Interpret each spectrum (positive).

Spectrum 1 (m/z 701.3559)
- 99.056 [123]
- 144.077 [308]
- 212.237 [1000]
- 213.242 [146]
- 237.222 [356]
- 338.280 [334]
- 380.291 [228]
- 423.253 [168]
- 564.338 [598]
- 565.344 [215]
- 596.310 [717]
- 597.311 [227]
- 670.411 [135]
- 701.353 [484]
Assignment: Low-mass fragments fit 144.077 C5H10N3O2+, 99.056 C4H7N2O+. Elutes at 10.4 min.

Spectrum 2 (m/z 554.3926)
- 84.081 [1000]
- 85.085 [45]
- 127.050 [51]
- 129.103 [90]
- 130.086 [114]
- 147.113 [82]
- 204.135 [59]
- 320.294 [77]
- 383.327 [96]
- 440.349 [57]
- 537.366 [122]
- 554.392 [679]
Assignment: C28H52N5O6+; most likely C28H51N5O6 as [M+H]+. No structure assigned. Class: Carboxylic acids and derivatives. Elutes at 10.4 min.
Fragment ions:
  84.081 C5H10N+
  127.050 C5H7N2O2+
  129.103 C6H13N2O+
  130.086 C6H12NO2+
  147.113 C6H15N2O2+
  204.135 C8H18N3O3+
  440.349 C24H46N3O4+
  537.366 C28H49N4O6+ loss of NH3
  554.392 C28H52N5O6+ precursor

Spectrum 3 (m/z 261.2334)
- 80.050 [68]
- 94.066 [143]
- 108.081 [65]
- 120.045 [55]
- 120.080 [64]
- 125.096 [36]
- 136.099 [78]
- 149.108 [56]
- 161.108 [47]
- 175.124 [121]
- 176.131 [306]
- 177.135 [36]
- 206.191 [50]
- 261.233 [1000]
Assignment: Ranked ion formulas (unconfirmed): C17H29N2+ (68% of fragment height). If right, neutral C17H28N2, [M+H]+. Under C17H29N2+: fragments: 206.191 C14H24N+, 175.124 C11H15N2+, 161.108 C10H13N2+, 149.108 C9H13N2+, 120.080 C8H10N+, 108.081 C7H10N+, 94.066 C6H8N+, 80.050 C5H6N+. Elutes at 10.6 min.

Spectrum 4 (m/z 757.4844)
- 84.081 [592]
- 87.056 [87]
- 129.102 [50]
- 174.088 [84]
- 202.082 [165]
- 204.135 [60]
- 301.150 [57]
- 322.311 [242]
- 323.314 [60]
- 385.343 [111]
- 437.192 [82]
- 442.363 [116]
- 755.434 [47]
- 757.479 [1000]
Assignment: Low-mass fragments fit 174.088 C6H12N3O3+, 129.102 C6H13N2O+, 87.056 C3H7N2O+, 84.081 C5H10N+. Possible markers: 84.081 (lysine or pipecolate immonium). Elutes at 10.8 min.

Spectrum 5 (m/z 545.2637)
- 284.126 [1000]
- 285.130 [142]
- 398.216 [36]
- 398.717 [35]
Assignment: Best ion formula, uncertain: C30H38N2NaO6+. This ion alone may not settle the call. Elutes at 10.8 min.
Fragment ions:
  284.126 C15H19NNaO3+

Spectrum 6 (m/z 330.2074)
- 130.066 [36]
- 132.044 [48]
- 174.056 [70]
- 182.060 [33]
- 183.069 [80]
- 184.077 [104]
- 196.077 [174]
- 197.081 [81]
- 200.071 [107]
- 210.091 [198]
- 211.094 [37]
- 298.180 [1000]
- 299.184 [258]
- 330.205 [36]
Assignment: C20H28NO3+; most likely C20H27NO3 as [M+H]+. No structure assigned. Elutes at 10.8 min.
Fragment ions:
  132.044 C8H6NO+
  174.056 C10H8NO2+
  184.077 C12H10NO+
  200.071 C12H10NO2+
  298.180 C19H24NO2+ loss of CH4O
  330.205 C20H28NO3+ precursor
Possible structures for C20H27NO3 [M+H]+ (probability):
  CCCCCCCCCc1[nH]c2ccccc2c(=O)c1C(=O)OC (in silico), p=0.07
  CCCCCCCCCC(=O)c1c(C(=O)OC)[nH]c2ccccc12 (in silico), p=0.05
  none of these, p=0.88

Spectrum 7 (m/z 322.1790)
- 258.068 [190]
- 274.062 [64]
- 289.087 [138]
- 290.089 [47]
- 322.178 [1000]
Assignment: The ion is C19H25NNaO2+. This ion alone may not settle the call. Elutes at 10.9 min.

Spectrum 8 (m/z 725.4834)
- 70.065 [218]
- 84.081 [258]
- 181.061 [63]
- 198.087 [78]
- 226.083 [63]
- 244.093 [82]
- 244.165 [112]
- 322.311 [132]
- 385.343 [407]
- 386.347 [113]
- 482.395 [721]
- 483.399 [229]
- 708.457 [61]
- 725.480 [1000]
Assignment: Best ion formula, uncertain: C36H65N6O9+. Elutes at 11.1 min.
Fragment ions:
  70.065 C4H8N+
  84.081 C5H10N+
  181.061 C8H9N2O3+
  198.087 C6H10N6O2+•
  226.083 C9H12N3O4+
  244.093 C9H14N3O5+
  322.311 C21H40NO+
  385.343 C22H45N2O3+
  482.395 C27H52N3O4+
  708.457 C36H62N5O9+ loss of NH3
  725.480 C36H65N6O9+ precursor

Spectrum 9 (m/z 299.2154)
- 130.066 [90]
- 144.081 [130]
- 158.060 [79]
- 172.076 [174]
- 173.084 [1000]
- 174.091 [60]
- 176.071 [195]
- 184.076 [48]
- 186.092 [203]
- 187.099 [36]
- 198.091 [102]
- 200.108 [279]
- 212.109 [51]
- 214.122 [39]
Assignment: Unassigned. Elutes at 11.5 min.

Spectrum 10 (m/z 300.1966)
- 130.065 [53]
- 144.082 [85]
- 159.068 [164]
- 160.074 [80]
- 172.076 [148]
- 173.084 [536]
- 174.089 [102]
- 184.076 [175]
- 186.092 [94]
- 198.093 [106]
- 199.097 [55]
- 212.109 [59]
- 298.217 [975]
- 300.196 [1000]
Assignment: C19H26NO2+; most likely C19H25NO2 as [M+H]+. No structure assigned. Elutes at 11.8 min.

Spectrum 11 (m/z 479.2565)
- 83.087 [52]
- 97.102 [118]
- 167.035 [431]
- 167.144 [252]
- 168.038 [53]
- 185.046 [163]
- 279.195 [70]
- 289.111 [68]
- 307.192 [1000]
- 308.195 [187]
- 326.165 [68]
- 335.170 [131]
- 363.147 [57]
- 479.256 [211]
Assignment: Low-mass fragments fit 167.144 C11H19O+, 97.102 C7H13+. Elutes at 12.1 min.

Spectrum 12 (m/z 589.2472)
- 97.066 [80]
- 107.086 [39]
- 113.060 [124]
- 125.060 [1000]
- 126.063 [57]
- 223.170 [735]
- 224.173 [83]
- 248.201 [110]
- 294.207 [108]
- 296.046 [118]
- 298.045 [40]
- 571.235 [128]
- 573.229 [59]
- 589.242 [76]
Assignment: Precursor loses H2O to 571.235. Low-mass fragments fit 125.060 C7H9O2+, 113.060 C6H9O2+. Elutes at 12.1 min.

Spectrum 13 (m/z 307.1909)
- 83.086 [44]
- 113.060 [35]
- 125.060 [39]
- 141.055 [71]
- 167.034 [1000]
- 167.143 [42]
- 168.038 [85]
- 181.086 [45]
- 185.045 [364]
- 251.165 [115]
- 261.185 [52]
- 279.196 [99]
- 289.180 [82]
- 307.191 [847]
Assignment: C18H27O4+; most likely C18H26O4 as [M+H]+. No structure assigned. Elutes at 12.3 min.
Fragment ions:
  83.086 C6H11+
  141.055 C7H9O3+
  167.034 C8H7O4+
  167.143 C11H19O+
  181.086 C10H13O3+
  251.165 C15H23O3+ loss of C3H4O
  261.185 C17H25O2+ loss of CH2O2
  279.196 C17H27O3+ loss of CO
  289.180 C18H25O3+ loss of H2O
  307.191 C18H27O4+ precursor
Possible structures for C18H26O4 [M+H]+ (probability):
  1-(2-hydroxy-5-propanoylfuran-3-yl)-2-methyldec-2-en-1-one, CCCCCCCC=C(C)C(=O)c1cc(C(=O)CC)oc1O, p=0.20
  Iso-malleicyprol, CCCCCCCC=C(C)C(=O)c1cc(C2(O)CC2)oc1O, p=0.17
  none of these, p=0.63

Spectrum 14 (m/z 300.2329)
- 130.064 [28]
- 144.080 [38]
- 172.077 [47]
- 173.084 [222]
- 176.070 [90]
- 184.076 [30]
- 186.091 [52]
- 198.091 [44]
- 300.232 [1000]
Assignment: C20H30NO+; most likely C20H29NO as [M+H]+. No structure assigned. A better scan would help confirm this. Elutes at 12.4 min.
Fragment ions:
  144.080 C10H10N+
  172.077 C11H10NO+
  173.084 C11H11NO+•
  300.232 C20H30NO+ precursor
Possible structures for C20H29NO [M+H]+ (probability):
  1-methyl-2-n-decylquinolin-4(1h)-one, CCCCCCCCCCc1cc(=O)c2ccccc2n1C, p=0.12
  none of these, p=0.88

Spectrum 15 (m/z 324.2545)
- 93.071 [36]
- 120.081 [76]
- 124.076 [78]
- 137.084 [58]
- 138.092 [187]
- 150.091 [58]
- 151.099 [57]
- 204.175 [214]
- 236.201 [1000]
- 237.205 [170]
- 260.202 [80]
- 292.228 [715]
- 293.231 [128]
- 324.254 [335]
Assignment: Best ion formula, uncertain: C19H34NO3+. Elutes at 12.6 min.
Fragment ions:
  120.081 C8H10N+
  124.076 C7H10NO+
  138.092 C8H12NO+
  150.091 C9H12NO+
  204.175 C14H22N+
  236.201 C15H26NO+ loss of C4H8O2
  260.202 C17H26NO+ loss of C2H8O2
  292.228 C18H30NO2+ loss of CH4O
  324.254 C19H34NO3+ precursor

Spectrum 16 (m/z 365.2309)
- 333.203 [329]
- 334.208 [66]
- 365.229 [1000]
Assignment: C19H34NaO5+; most likely C19H34O5 as [M+Na]+. No structure assigned. Elutes at 13.7 min.

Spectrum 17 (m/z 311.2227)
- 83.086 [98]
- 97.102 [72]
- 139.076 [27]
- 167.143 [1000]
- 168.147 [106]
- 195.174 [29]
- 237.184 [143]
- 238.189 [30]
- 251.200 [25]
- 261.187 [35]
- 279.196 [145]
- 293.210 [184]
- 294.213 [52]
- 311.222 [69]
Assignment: C18H31O4+; most likely C18H30O4 as [M+H]+. No structure assigned. Elutes at 14.2 min.
Fragment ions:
  83.086 C6H11+
  97.102 C7H13+
  167.143 C11H19O+
  279.196 C17H27O3+ loss of CH4O
  311.222 C18H31O4+ precursor

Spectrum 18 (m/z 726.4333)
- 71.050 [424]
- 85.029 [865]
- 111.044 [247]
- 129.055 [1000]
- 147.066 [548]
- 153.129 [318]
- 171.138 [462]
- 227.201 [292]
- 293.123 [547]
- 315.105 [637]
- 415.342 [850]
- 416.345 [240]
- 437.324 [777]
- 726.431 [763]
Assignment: Low-mass fragments fit 171.138 C10H19O2+, 147.066 C6H11O4+, 129.055 C6H9O3+, 111.044 C6H7O2+, 85.029 C4H5O2+, 71.050 C4H7O+. Elutes at 14.5 min.

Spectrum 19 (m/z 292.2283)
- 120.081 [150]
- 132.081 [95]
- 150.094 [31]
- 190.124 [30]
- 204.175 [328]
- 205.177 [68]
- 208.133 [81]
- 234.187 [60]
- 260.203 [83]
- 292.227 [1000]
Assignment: C18H30NO2+; most likely C18H29NO2 as [M+H]+. No structure assigned. Elutes at 15.3 min.
Fragment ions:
  120.081 C8H10N+
  132.081 C9H10N+
  204.175 C14H22N+ loss of C4H8O2
  208.133 C12H18NO2+ loss of C6H12
  234.187 C15H24NO+ loss of C3H6O
  292.227 C18H30NO2+ precursor

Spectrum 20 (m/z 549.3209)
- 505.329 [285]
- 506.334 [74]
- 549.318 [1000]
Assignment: C32H46NaO6+; most likely C32H46O6 as [M+Na]+. No structure assigned. Elutes at 15.7 min.
Fragment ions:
  505.329 C31H46NaO4+ loss of CO2
  549.318 C32H46NaO6+ precursor

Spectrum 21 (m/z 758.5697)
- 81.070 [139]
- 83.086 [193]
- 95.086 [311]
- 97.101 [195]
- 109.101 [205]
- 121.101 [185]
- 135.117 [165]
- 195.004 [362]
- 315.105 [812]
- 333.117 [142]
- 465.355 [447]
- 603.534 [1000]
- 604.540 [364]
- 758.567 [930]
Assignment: Best ion formula, uncertain: C42H81NO8P+. Elutes at 15.9 min.

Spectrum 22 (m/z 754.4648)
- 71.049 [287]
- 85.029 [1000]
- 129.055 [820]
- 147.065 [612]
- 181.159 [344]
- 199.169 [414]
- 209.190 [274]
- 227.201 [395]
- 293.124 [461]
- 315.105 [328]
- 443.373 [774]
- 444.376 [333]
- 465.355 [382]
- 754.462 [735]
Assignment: Low-mass fragments fit 129.055 C6H9O3+, 85.029 C4H5O2+, 71.049 C4H7O+. Elutes at 15.9 min.

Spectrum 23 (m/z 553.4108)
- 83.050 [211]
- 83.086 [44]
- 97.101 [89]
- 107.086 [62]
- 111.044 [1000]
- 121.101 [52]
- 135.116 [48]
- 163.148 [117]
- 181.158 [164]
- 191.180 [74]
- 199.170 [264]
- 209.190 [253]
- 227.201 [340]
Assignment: Ranked ion formulas (unconfirmed): C32H57O7+ (83% of fragment height). If right, neutral C32H56O7, [M+H]+. Under C32H57O7+: fragment formulas: 227.201 C14H27O2+, 209.190 C14H25O+, 199.170 C12H23O2+, 191.180 C14H23+, 181.158 C12H21O+, 163.148 C12H19+, 135.116 C10H15+, 121.101 C9H13+, 111.044 C6H7O2+, 107.086 C8H11+, 97.101 C7H13+, 83.086 C6H11+, 83.050 C5H7O+. Elutes at 15.9 min.

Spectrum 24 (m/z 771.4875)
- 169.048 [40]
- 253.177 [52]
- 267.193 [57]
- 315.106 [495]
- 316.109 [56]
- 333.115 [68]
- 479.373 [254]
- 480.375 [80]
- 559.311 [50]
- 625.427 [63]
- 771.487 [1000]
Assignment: C39H72NaO13+; most likely C39H72O13 as [M+Na]+. No structure assigned. Elutes at 16.6 min.
Fragment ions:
  169.048 C6H10NaO4+
  253.177 C13H26NaO3+
  267.193 C14H28NaO3+
  315.106 C12H20NaO8+
  771.487 C39H72NaO13+ precursor
Possible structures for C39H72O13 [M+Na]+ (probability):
  CCCCCCCCCCCC(CC(=O)OC(CCCCCCCCCC)CC(=O)O)OC1OC(C)C(O)C(O)C1OC1OC(C)C(O)C(O)C1O (in silico), p=0.13
  CCCCCCCCCCCC(CC(=O)O)OC(=O)CC(CCCCCCCCCC)OC1OC(C)C(O)C(O)C1OC1OC(C)C(O)C(O)C1O (in silico), p=0.04
  none of these, p=0.83

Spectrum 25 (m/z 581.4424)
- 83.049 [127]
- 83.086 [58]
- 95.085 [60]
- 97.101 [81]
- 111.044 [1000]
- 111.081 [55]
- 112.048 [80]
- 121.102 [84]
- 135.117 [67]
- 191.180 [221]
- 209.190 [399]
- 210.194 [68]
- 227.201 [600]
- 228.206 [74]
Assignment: Ranked ion formulas (unconfirmed): C34H61O7+ (69% of fragment height). If right, neutral C34H60O7, [M+H]+. Under C34H61O7+: peaks explained: 227.201 C14H27O2+, 209.190 C14H25O+, 191.180 C14H23+, 135.117 C10H15+, 121.102 C9H13+, 111.081 C7H11O+, 111.044 C6H7O2+, 97.101 C7H13+, 95.085 C7H11+, 83.086 C6H11+, 83.049 C5H7O+. Elutes at 17.3 min.

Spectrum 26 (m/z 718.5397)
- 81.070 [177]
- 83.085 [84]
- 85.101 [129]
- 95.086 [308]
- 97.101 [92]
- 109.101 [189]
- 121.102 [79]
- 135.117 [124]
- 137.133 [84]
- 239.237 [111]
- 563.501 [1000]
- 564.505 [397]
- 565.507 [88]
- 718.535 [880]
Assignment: Low-mass fragments fit 137.133 C10H17+, 135.117 C10H15+, 109.101 C8H13+, 97.101 C7H13+, 95.086 C7H11+, 85.101 C6H13+, 83.085 C6H11+, 81.070 C6H9+. Elutes at 17.8 min.

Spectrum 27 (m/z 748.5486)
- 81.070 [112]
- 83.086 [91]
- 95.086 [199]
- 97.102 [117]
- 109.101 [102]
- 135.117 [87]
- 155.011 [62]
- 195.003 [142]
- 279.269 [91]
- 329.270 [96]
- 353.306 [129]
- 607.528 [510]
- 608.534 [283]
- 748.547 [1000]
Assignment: The ion is C40H79NO9P+. Elutes at 18.2 min.
Fragment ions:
  81.070 C6H9+
  83.086 C6H11+
  95.086 C7H11+
  97.102 C7H13+
  109.101 C8H13+
  135.117 C10H15+
  155.011 C3H8O5P+
  279.269 C19H35O+
  329.270 C19H37O4+
  353.306 C22H41O3+
  748.547 C40H79NO9P+ precursor

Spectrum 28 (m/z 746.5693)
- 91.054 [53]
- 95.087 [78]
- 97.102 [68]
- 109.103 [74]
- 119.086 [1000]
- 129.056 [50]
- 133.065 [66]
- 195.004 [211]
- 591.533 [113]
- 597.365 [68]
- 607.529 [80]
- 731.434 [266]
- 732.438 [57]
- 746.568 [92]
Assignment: Low-mass fragments fit 119.086 C9H11+, 97.102 C7H13+, 91.054 C7H7+. Elutes at 19.4 min.

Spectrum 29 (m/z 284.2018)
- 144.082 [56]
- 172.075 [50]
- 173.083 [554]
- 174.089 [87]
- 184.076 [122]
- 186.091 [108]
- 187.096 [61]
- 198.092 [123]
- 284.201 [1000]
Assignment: [M+H]+ of C19H25NO; best candidate, uncertain: 3-methyl-2-[(E)-non-2-enyl]-1H-quinolin-4-one, CCCCCCC=CCc1[nH]c2ccccc2c(=O)c1C. Elutes at 19.5 min.
Fragment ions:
  172.075 C11H10NO+
  173.083 C11H11NO+•
  184.076 C12H10NO+
  186.091 C12H12NO+ loss of C7H14
  198.092 C13H12NO+ loss of C6H14
  284.201 C19H26NO+ precursor
Possible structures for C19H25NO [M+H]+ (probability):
  3-methyl-2-[(E)-non-2-enyl]-1H-quinolin-4-one, CCCCCCC=CCc1[nH]c2ccccc2c(=O)c1C, p=0.62
  2-methyl-3-[(Z)-non-2-enyl]-1H-quinolin-4-one, CCCCCCC=CCc1c(C)[nH]c2ccccc2c1=O, p=0.06
  none of these, p=0.32

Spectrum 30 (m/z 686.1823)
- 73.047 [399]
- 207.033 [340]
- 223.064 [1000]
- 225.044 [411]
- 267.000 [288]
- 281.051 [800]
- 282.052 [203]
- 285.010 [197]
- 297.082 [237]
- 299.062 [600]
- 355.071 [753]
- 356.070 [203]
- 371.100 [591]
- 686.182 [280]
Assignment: Not annotated. Elutes at 20.1 min.

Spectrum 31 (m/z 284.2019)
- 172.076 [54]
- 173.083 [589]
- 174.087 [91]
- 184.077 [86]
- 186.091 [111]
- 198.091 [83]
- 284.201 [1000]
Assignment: [M+H]+ of C19H25NO; best candidate, uncertain: 3-methyl-2-[(E)-non-2-enyl]-1H-quinolin-4-one, CCCCCCC=CCc1[nH]c2ccccc2c(=O)c1C. Class: Quinolines and derivatives. Elutes at 21.8 min.
Fragment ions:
  172.076 C11H10NO+
  173.083 C11H11NO+•
  184.077 C12H10NO+
  186.091 C12H12NO+ loss of C7H14
  198.091 C13H12NO+ loss of C6H14
  284.201 C19H26NO+ precursor
Possible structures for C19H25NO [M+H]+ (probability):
  3-methyl-2-[(E)-non-2-enyl]-1H-quinolin-4-one, CCCCCCC=CCc1[nH]c2ccccc2c(=O)c1C, p=0.61
  2-methyl-3-[(Z)-non-2-enyl]-1H-quinolin-4-one, CCCCCCC=CCc1c(C)[nH]c2ccccc2c1=O, p=0.06
  none of these, p=0.33

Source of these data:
Species: Burkholderia
Acquired on: impact
Run details: strain: Burkholderia multivorans CF-1; time: 24 h; medium: LB; extract: solid-phase extraction
Project: Burkholderia trimethoprim LB
